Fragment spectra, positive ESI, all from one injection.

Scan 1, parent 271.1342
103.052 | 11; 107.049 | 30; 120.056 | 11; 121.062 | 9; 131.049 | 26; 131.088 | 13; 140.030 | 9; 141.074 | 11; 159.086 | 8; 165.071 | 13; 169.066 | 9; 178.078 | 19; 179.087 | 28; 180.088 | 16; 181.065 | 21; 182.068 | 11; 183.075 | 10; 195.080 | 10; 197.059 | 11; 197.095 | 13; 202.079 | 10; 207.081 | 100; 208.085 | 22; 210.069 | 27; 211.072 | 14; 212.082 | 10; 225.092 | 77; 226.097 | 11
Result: Neutral losses: C2H6O to 225.092. Retention time: 2.5 min.

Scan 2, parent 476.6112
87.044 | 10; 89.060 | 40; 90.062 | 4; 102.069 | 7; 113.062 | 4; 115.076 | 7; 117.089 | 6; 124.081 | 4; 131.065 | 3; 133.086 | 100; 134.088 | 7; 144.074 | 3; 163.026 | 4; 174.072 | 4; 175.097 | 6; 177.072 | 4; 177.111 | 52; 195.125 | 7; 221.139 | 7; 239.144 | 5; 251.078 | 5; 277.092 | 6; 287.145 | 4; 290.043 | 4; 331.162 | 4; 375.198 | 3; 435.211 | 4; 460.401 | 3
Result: Low-mass fragments fit 133.086 C6H13O3+, 115.076 C6H11O2+, 89.060 C4H9O2+, 87.044 C4H7O2+. Often a marker: 133.086 (polyethylene glycol unit), 89.060 (polyethylene glycol unit); isomers are possible. Retention time: 3.1 min.

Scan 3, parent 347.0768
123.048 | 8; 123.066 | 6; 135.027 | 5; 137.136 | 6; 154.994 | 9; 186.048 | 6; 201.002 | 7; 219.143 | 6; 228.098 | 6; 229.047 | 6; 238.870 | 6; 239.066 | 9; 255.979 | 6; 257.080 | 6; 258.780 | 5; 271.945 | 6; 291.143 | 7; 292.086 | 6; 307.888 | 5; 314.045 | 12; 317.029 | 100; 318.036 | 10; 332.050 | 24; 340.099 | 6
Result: Likely formula C17H14O8 ([M+H]+, ion C17H15O8+). Estimated probability 0.89. Retention time: 1.3 min.
Structure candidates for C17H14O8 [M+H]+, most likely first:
0.10 COc1c(O)c(OC)c2oc(-c3ccc(O)c(O)c3)cc(=O)c2c1O
0.90 not listed
Assigned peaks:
201.002 C7H5O7+
257.080 C15H13O4+ (C2H2O4 lost)
317.029 C15H9O8+ (C2H6 lost)
318.036 C15H10O8+•

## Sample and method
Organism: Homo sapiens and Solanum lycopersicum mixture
Instrument: maXis
Run details: serum percent: 25; material: mixture of human serum (NIST SRM 1950), human fecal extracts and tomato seedling extract; extract: 70/30 methanol/water, SPE Oasis HLB
Dataset: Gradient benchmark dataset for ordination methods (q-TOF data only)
